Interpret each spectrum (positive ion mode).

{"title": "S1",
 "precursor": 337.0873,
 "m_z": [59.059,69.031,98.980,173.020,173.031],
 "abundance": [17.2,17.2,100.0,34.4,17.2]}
Ion formula C9H22O11P+; adduct and structure open. This scan alone may not settle the call. Some main peaks are unassigned, so the spectrum may be mixed. Elutes at 6.8 min.

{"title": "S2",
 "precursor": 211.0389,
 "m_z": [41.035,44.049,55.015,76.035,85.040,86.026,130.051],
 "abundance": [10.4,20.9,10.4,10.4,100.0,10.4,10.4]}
By mass alone: 85.040 C3H5N2O+, 44.049 C2H6N+. Elutes at 6.8 min.

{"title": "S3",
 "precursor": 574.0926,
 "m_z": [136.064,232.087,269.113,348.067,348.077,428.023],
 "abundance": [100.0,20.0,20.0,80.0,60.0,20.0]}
Tentative composition C16H26N5O14P2+. Likely class: Purine nucleotides. Estimated probability 0.71. The spectrum may be mixed. Elutes at 6.8 min.
Ranked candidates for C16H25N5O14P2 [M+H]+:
CC1OC(OP(=O)(O)OP(=O)(O)OCC2OC(n3cnc4c(N)ncnc43)C(O)C2O)C(O)C(O)C1O, p=30%
Nc1ncnc2c1ncn2C1OC(COP(=O)(O)OP(=O)(O)C2OC(CO)C(O)C(O)C2O)C(O)C1O, p=14%
COC1OC(COP(=O)(O)OP(=O)(O)OCC2OC(n3cnc4c(N)ncnc43)C(O)C2O)C(O)C1O, p=7%
something else, p=49%

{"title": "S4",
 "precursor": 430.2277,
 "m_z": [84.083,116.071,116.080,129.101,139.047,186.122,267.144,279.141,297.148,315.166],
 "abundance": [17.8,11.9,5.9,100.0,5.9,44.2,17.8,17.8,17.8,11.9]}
C18H32N5O7+; most likely C18H31N5O7 as [M+H]+. No structure assigned. This scan alone may not settle the call. Estimated probability 0.85. Elutes at 6.8 min.
Ranked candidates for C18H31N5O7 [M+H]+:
NCCCCC(NC(=O)CNC(=O)C(N)CCC(=O)O)C(=O)N1CCCC1C(=O)O (in silico), p=7%
NCCCCC(N)C(=O)NCC(=O)NC(CCC(=O)O)C(=O)N1CCCC1C(=O)O (in silico), p=3%
something else, p=90%
Peak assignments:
m/z 315.166 C13H23N4O5+
m/z 279.141 C12H23O7+
m/z 186.122 C8H16N3O2+
m/z 116.071 C5H10NO2+

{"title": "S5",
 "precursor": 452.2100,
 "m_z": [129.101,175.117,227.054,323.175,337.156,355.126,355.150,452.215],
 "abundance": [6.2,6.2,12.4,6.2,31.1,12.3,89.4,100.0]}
C18H31N5NaO7+; most likely C18H31N5O7 as [M+Na]+. No structure assigned. This ion alone may not settle the call. Estimated probability 0.71. Elutes at 6.8 min.

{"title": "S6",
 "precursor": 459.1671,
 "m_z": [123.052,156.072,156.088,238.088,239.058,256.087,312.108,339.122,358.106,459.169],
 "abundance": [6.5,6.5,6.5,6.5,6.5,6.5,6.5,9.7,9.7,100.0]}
Likely CC(NC(=O)CCC(N)C(=O)O)C(=O)O (C8H14N2O5, [2M+Na]+). Likely class: Carboxylic acids and derivatives. This ion alone may not settle the call. Estimated probability 0.75. Elutes at 6.8 min.
Peak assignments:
m/z 459.169 C16H28N4NaO10+ precursor
m/z 339.122 C11H24NaO10+
m/z 238.088 C15H12NO2+

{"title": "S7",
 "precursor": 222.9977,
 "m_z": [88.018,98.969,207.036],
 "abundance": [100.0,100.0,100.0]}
Ion formula C4H9NaO7P+; adduct and structure open. This ion alone may not settle the call. Some main peaks are unassigned, so the spectrum may be mixed. Elutes at 6.9 min.

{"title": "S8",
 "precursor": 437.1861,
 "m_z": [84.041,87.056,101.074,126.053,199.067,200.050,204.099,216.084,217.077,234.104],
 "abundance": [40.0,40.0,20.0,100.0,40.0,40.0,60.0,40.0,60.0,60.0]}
Likely CC(NC(=O)CCC(N)C(=O)O)C(=O)O (C8H14N2O5, [2M+H]+). This ion alone may not settle the call. Estimated probability 0.73. Elutes at 6.9 min.
Peak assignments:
m/z 234.104 C15H12N3+
m/z 216.084 C4H14N3O7+
m/z 204.099 C7H14N3O4+
m/z 87.056 C3H7N2O+

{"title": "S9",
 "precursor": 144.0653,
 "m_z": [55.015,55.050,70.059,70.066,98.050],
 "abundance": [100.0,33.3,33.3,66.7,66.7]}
Tentative composition C6H10NO3+. Some main peaks are unassigned, so the spectrum may be mixed. Elutes at 6.9 min.

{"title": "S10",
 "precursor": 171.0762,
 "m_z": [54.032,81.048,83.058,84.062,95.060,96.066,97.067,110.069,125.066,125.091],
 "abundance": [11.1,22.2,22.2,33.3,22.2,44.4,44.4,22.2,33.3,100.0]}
Tentative composition C7H11N2O3+. Some main peaks are unassigned, so the spectrum may be mixed. Elutes at 6.9 min.

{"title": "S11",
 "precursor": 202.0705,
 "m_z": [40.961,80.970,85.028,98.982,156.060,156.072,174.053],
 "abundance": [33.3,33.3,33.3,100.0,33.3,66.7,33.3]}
Ion formula C8H12NO5+; adduct and structure open. This ion alone may not settle the call. Some main peaks are unassigned, so the spectrum may be mixed. Elutes at 6.9 min.

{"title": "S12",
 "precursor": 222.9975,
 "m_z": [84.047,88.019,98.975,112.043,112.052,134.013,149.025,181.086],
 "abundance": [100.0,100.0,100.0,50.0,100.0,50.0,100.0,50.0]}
Ion formula C4H9NaO7P+; adduct and structure open. This ion alone may not settle the call. Some main peaks are unassigned, so the spectrum may be mixed. Elutes at 6.9 min.

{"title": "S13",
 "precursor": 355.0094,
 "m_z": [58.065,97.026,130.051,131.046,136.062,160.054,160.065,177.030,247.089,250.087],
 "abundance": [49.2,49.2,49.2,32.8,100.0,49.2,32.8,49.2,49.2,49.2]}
By mass alone: 58.065 C3H8N+. The spectrum may be mixed. Elutes at 6.9 min.

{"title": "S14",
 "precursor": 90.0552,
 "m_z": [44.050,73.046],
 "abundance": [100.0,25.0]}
Tentatively Alanine, CC(N)C(=O)O (C3H7NO2, [M+H]+). Likely class: Carboxylic acids and derivatives. This scan alone may not settle the call. Estimated probability 0.61. Elutes at 6.9 min.
Ranked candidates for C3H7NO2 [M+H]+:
Alanine, CC(N)C(=O)O, p=61%
Sarcosine, CNCC(=O)O, p=5%
something else, p=34%
Peak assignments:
m/z 44.050 C2H6N+

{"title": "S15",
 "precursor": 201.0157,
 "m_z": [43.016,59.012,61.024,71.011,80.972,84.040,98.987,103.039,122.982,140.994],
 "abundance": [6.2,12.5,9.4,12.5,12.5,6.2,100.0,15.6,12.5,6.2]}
Ion formula C4H10O7P+; adduct and structure open. This scan alone may not settle the call. Some main peaks are unassigned, so the spectrum may be mixed. Elutes at 6.9 min.

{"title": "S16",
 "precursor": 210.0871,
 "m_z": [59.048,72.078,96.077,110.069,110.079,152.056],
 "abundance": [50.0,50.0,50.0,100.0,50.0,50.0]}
Ion formula C9H12N3O3+; adduct and structure open. This ion alone may not settle the call. Elutes at 6.9 min.

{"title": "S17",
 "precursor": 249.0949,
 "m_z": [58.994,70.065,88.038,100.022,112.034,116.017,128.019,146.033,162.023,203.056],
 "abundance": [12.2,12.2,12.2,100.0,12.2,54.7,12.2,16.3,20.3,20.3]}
Ion formula C9H14N4NaO3+; adduct and structure open. This ion alone may not settle the call. Some main peaks are unassigned, so the spectrum may be mixed. Elutes at 6.9 min.

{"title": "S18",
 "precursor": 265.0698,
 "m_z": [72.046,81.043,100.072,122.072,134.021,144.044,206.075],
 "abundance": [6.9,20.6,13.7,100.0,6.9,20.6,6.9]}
Likely Carnosine, NCCC(=O)NC(Cc1cnc[nH]1)C(=O)O (C9H14N4O3, [M+K]+). This ion alone may not settle the call. Estimated probability 0.82. Elutes at 6.9 min.
Peak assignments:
m/z 122.072 C6H8N3+

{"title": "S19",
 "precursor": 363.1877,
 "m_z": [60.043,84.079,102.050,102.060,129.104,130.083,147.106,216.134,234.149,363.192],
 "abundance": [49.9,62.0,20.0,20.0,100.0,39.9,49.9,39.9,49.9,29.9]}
Ion formula C14H27N4O7+; adduct and structure open. This scan alone may not settle the call. Elutes at 6.9 min.

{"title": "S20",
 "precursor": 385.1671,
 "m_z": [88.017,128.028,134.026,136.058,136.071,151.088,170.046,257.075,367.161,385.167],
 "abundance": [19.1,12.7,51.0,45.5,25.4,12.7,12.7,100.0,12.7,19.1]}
C14H26N4NaO7+; most likely C14H26N4O7 as [M+Na]+. No structure assigned. This ion alone may not settle the call. Estimated probability 0.88. Elutes at 6.9 min.
Peak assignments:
m/z 385.167 C14H26N4NaO7+ precursor
m/z 367.161 C14H24N4NaO6+
m/z 170.046 C7H8NO4+
m/z 136.071 C3H10N3O3+

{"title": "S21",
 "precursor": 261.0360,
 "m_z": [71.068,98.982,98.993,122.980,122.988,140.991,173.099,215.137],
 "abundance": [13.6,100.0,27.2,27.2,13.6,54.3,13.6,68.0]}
Tentative composition C6H14O9P+. Some main peaks are unassigned, so the spectrum may be mixed. The spectrum may be mixed. Elutes at 6.9 min.

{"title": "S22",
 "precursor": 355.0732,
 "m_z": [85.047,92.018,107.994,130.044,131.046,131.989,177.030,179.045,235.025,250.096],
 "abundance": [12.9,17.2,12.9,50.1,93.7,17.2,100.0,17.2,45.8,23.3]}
[M+H]+ of C10H18N4O6S2; a weak lead is Cys-Gly disulfide, NC(CSSCC(N)C(=O)NCC(=O)O)C(=O)NCC(=O)O or something close to it. Likely class: Carboxylic acids and derivatives. Estimated probability 0.54. Elutes at 6.9 min.
Ranked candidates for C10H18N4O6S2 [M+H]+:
Cys-Gly disulfide, NC(CSSCC(N)C(=O)NCC(=O)O)C(=O)NCC(=O)O, p=54%
something else, p=46%
Peak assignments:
m/z 179.045 C8H7N2O3+
m/z 177.030 C8H5N2O3+
m/z 131.046 C4H7N2O3+
m/z 92.018 C2H6NOS+

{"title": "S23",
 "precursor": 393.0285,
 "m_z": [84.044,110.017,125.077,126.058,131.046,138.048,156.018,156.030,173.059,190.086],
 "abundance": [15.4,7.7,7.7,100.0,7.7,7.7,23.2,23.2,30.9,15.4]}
Ion formula C10H18KN4O6S2+; adduct and structure open. Likely class: Carboxylic acids and derivatives. This ion alone may not settle the call. Estimated probability 0.95. The spectrum may be mixed. Elutes at 6.9 min.
Peak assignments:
m/z 156.030 C6H6NO4+
m/z 131.046 C4H7N2O3+
m/z 84.044 C4H6NO+

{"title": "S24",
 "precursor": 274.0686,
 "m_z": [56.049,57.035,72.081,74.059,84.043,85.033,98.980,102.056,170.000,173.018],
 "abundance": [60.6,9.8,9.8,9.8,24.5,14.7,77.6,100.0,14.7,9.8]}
Tentative composition C7H17NO8P+. Estimated probability 0.65. Elutes at 6.9 min.
Ranked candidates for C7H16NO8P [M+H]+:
CC(OP(=O)(O)OCC(O)CO)C(N)C(=O)O (in silico), p=17%
something else, p=83%
Peak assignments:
m/z 170.000 C6H5NO3P+
m/z 102.056 C4H8NO2+
m/z 84.043 C4H6NO+
m/z 74.059 C3H8NO+
m/z 72.081 C4H10N+
m/z 57.035 C3H5O+
m/z 56.049 C3H6N+

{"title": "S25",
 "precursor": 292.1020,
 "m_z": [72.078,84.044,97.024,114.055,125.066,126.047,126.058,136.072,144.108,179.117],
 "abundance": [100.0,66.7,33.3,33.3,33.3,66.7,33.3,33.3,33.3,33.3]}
Tentative composition C11H18NO8+. This ion alone may not settle the call. Some main peaks are unassigned, so the spectrum may be mixed. Elutes at 6.9 min.

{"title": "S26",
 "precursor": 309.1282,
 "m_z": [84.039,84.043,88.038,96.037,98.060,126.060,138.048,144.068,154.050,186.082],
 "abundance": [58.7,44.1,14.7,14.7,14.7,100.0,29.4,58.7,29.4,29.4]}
Tentative composition C11H21N2O8+. This scan alone may not settle the call. Some main peaks are unassigned, so the spectrum may be mixed. Elutes at 6.9 min.

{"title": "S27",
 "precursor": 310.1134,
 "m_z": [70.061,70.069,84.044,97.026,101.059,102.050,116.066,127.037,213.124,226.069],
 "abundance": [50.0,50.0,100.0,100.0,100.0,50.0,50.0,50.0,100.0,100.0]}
Tentative composition C11H20NO9+. This scan alone may not settle the call. Some main peaks are unassigned, so the spectrum may be mixed. Elutes at 6.9 min.

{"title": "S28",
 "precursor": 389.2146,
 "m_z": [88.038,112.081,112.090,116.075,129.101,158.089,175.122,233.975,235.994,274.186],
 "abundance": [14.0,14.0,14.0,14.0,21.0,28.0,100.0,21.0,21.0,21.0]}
By mass alone: 88.038 C3H6NO2+. The spectrum may be mixed. Elutes at 6.9 min.

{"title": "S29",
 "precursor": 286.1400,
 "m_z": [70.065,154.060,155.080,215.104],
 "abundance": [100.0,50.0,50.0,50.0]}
[M+H]+ of C12H19N3O5; a weak lead is Glycyl-prolyl-hydroxyproline, NCC(=O)N1CCCC1C(=O)N1CC(O)CC1C(=O)O or something close to it. Estimated probability 0.69. The spectrum may be mixed. Elutes at 7.0 min.
Peak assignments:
m/z 215.104 C9H15N2O4+
m/z 155.080 C7H11N2O2+
m/z 154.060 C6H8N3O2+
m/z 70.065 C4H8N+

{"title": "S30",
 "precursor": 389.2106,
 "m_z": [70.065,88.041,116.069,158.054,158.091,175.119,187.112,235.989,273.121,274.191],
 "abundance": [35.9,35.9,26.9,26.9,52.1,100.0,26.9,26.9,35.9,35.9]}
By mass alone: 116.069 C5H10NO2+, 88.041 C3H6NO2+, 70.065 C4H8N+. Elutes at 7.0 min.

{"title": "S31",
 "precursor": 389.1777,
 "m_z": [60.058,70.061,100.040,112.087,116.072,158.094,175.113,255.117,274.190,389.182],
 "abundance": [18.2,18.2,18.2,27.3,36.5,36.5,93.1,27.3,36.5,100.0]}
By mass alone: 116.072 C5H10NO2+, 100.040 C4H6NO2+. Elutes at 7.0 min.

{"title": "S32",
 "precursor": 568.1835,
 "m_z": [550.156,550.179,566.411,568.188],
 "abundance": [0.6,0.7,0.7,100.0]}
Tentative composition C20H35NNaO16+. This ion alone may not settle the call. Estimated probability 0.74. Elutes at 7.0 min.
Peak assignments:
m/z 568.188 C20H35NNaO16+ precursor
m/z 550.179 C20H33NNaO15+

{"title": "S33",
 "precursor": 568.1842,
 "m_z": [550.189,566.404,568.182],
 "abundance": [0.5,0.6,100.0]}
Tentative composition C20H35NNaO16+. This ion alone may not settle the call. Elutes at 7.0 min.

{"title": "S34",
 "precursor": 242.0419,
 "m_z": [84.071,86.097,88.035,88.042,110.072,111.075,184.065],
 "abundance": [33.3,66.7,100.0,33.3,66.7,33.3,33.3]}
Ion formula C6H13NO7P+; adduct and structure open. This ion alone may not settle the call. Elutes at 7.0 min.

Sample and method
Sample origin: Homo sapiens
Mass spectrometer: ABI Sciex 6600 TripleTOF
Run details: genotype: circLARP2 knockout; material: Cultured cells; strain: PLC/PRF/5 (PLC) hepatocellular carcinoma cell line; chromatography: HILIC; ACQUITY UPLC BEH Amide (100 x 2.1mm,1.7um)
Title: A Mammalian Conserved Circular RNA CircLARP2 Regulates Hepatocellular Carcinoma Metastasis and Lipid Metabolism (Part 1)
